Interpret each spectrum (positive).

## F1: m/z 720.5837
125.0003	6	C2H6O4P+
152.1526	2
184.0730	100	C5H15NO4P+
185.0810	4
264.2708	2
265.2432	2
292.1035	2
308.3000	2
410.1874	2
520.5201	2
577.5151	17	C37H69O4+ loss of C3H14NO3P
578.5214	8
718.5737	23
720.5811	35	C40H83NO7P+ precursor
Call: Probably PC O-32:0, C40H82NO7P, as [M+H]+. Retention 9.6 min.

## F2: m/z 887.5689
95.0152	8
131.0866	5
133.1027	6
141.0661	6	C4H14O3P+
184.0719	18
204.1930	5
211.0386	9	C13H7O3+
227.1772	6	C17H23+
244.1951	6
261.0323	6
269.2510	6
305.9738	7
312.2316	5
339.2865	12	C21H39O3+
341.3032	14	C21H41O3+
342.3114	7
625.5226	23	C41H69O4+
627.5343	100	C41H71O4+
628.5389	34
701.5536	13	C40H77O9+ loss of C7H7O4P
702.5787	12
704.8623	7
718.5836	5
739.9968	5
809.3989	7
884.5475	10
885.4857	6
887.5697	7	C47H84O13P+ precursor
Call: Probably PI 38:4, C47H83O13P, as [M+H]+. A better scan would help confirm this. Retention 9.0 min.

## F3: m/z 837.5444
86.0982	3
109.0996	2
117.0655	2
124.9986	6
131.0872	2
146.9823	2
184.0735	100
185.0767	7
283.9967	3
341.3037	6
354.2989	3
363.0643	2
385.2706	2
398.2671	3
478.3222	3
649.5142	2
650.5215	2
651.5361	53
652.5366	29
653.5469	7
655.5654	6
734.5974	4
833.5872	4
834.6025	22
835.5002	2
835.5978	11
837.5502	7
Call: Lipid PS 40:6 (C46H78NO10P, [M+H]+); chains and positions are not fixed. What was isolated is the M+1 isotope of that ion. Retention 9.6 min.

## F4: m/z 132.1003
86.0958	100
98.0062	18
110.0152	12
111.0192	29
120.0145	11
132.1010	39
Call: Precursor loses CH2O2 to 86.0958. No confident formula. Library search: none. Retention 9.6 min.

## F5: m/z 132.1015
86.0954	100	C5H12N+ loss of CH2O2
97.0100	23
106.0190	18
109.0159	10
111.0195	29
112.0142	11
121.0211	5
123.9626	7
132.1020	64	C6H14NO2+ precursor
Call: [M+H]+ of C6H13NO2; a weak lead is Leucine, CC(C)CC(N)C(=O)O or something close to it. Class: Carboxylic acids and derivatives. A better scan would help confirm this. Retention 9.5 min.
Chance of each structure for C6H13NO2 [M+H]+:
Leucine, CC(C)CC(N)C(=O)O (0.52)
Isoleucine, CCC(C)C(N)C(=O)O (0.07)
other (0.41)

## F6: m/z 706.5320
81.0711	5
125.0006	6	C2H6O4P+
184.0383	3
184.0734	100	C5H15NO4P+
185.0772	11
240.2452	4
285.1262	3
307.3135	4
313.2769	11
314.2764	8
339.2868	6	C21H39O3+
340.2927	3
364.2763	3
391.3643	3
392.2908	2
436.2747	4
445.1981	3
474.3457	3
562.5457	4
563.5430	14	C37H71O3+ loss of CH6NO5P
564.5507	8
565.5430	4
699.7618	3
703.5492	13
704.5087	7
704.5444	6
704.5759	5
706.5377	58	C38H77NO8P+ precursor
Call: Tentatively the lipid PC 30:0 (C38H76NO8P, [M+H]+). A better scan would help confirm this. Retention 10.0 min.

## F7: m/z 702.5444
165.1592	4
184.0731	100	C5H15NO4P+
185.1475	6
239.2350	7	C16H31O+
244.1195	6
253.1131	5
257.2437	4
266.2772	5
279.2748	6
282.2814	5
311.2508	11
313.2727	31	C19H37O3+
314.2735	9
339.2887	28	C21H39O3+
340.2830	10	C20H38NO3+
364.2730	5
365.2677	7	C22H37O4+
390.2708	9
391.2815	9
421.7461	5
431.7827	5
439.2891	5
478.3510	5
561.5223	22	C37H69O3+ loss of C2H8NO4P
562.4863	5
562.5316	10	C33H73NO3P+ loss of C6H4O4
698.7442	5
702.5449	50	C39H77NO7P+ precursor
Call: Tentative composition C39H77NO7P+. Class: Glycerophospholipids. Retention 9.5 min.

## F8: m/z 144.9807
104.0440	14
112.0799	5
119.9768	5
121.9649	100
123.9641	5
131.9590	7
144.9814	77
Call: Tentative composition C2H7ClO3P+. A better scan would help confirm this. Much of the strong signal is not assigned to this ion. Retention 10.0 min.

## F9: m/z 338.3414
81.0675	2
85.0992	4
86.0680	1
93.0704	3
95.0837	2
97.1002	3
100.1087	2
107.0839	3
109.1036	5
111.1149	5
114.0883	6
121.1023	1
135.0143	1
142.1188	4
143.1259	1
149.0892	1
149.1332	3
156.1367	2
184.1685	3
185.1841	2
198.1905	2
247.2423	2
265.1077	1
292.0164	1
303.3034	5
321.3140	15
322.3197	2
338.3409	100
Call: Tentatively the lipid FA 22:1 amide (C22H43NO, [M+H]+). Retention 9.4 min.

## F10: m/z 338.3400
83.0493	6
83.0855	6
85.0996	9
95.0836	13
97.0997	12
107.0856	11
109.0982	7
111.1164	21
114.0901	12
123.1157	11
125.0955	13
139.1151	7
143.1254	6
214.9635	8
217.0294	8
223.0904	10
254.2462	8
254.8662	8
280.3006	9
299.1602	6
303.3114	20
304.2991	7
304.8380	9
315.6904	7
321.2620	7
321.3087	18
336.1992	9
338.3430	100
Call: Tentative composition C22H44NO+. Retention 9.3 min.

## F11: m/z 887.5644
129.0598	6
134.1047	7
184.0761	7
203.1767	8
233.9412	6
239.0779	9
285.2661	6
338.2732	6
339.2904	7	C21H39O3+
341.3012	16
477.1918	8
625.5151	22
626.5297	16
627.4487	8	C35H63O9+
627.5325	100	C41H71O4+
628.4420	7
628.4971	7
628.5394	30
629.5478	16	C41H73O4+
701.5495	24
702.5681	7
705.5685	8	C43H77O7+ loss of C4H7O6P
757.5502	8
768.1440	6
835.0112	6
843.9805	9
857.5327	6
884.5406	10
Call: Probably PI 38:4, C47H83O13P, as [M+H]+. Retention 9.2 min.

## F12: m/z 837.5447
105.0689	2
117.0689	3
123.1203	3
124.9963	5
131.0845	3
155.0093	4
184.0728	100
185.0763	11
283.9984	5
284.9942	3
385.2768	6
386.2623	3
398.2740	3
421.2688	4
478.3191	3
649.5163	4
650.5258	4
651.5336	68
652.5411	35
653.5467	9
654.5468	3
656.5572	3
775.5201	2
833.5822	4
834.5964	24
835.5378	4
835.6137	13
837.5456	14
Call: Probably PS 40:6, C46H78NO10P, as [M+H]+. What was isolated is the M+1 isotope of that ion. Retention 9.6 min.

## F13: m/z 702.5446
81.0608	5
86.1055	4
97.1001	4	C7H13+
107.0840	5	C8H11+
121.1023	7
123.1160	5	C9H15+
125.1017	6
184.0477	6
184.0730	100	C5H15NO4P+
211.9366	5
257.2578	5
281.1253	6
282.2707	6
313.2738	29	C19H37O3+
314.2754	15
339.2914	25
339.3709	5
340.2887	18
364.2581	9	C18H39NO4P+
366.1537	4
390.2769	24	C20H41NO4P+
437.2814	5
451.3036	6
561.5203	34	C37H69O3+ loss of C2H8NO4P
562.5424	8
566.6964	6
571.3076	9
702.5428	43	C39H77NO7P+ precursor
Call: Tentative composition C39H77NO7P+. Class: Glycerophospholipids. Retention 9.5 min.

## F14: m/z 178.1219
91.0557	13
119.0487	26	C8H7O+ loss of C3H9N
120.0472	4
147.0748	8
178.1227	100	C11H16NO+ precursor
Call: Composition C11H16NO+; not identified further. A better scan would help confirm this. Retention 9.1 min.

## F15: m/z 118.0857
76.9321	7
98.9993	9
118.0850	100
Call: Tentative composition C5H12NO2+. A better scan would help confirm this. Retention 9.1 min.

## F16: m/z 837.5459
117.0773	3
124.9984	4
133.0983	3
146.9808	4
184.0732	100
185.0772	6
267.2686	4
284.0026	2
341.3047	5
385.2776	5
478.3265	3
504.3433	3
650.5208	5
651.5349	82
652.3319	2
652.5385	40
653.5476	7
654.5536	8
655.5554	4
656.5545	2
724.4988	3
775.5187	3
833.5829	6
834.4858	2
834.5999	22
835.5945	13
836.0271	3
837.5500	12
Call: Lipid PS 40:6 (C46H78NO10P, [M+H]+); chains and positions are not fixed. What was isolated is the M+1 isotope of that ion. Retention 9.7 min.

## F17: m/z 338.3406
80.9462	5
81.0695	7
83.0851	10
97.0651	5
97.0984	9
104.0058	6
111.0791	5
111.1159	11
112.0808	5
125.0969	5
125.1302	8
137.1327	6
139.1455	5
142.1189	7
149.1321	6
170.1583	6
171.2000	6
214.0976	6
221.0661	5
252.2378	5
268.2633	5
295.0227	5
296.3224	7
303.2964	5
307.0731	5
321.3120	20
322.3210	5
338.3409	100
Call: Tentatively the lipid FA 22:1 amide (C22H43NO, [M+H]+). Retention 9.3 min.

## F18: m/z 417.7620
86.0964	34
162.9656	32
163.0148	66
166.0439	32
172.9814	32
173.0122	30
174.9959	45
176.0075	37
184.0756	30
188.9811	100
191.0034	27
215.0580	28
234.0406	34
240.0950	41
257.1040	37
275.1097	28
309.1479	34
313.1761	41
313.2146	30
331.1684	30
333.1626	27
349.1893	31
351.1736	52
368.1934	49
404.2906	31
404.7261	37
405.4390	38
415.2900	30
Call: No confident formula. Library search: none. Retention 9.8 min.

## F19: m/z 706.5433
85.1015	3
87.0427	3
99.1162	3
124.9959	3
131.1100	3
173.1518	2
184.0740	100
185.0745	7
224.2028	3
252.2355	3
286.0058	2
307.2962	2
312.2556	4
313.2720	4
314.2384	2
314.2802	7
339.2906	5	C21H39O3+
340.2946	8
433.1710	3
468.3063	2
563.5423	9	C37H71O3+ loss of CH6NO5P
564.5383	5
697.0358	2
703.4316	4
703.5383	4
704.2687	3
704.5247	7
706.5396	28	C38H77NO8P+ precursor
Call: Tentatively the lipid PC 30:0 (C38H76NO8P, [M+H]+). A better scan would help confirm this. Retention 10.0 min.

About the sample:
Instrument: maXis
This injection: run type: blank
Data set: CalTech murine model autism study
Tags: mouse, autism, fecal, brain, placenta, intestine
